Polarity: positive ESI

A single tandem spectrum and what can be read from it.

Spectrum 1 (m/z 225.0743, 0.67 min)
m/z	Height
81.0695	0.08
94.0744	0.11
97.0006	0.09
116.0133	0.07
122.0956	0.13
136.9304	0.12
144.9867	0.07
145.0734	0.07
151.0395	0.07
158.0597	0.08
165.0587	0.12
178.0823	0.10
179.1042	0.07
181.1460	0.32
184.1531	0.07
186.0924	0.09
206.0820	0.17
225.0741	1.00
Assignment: By mass alone: 81.0695 C6H9+.
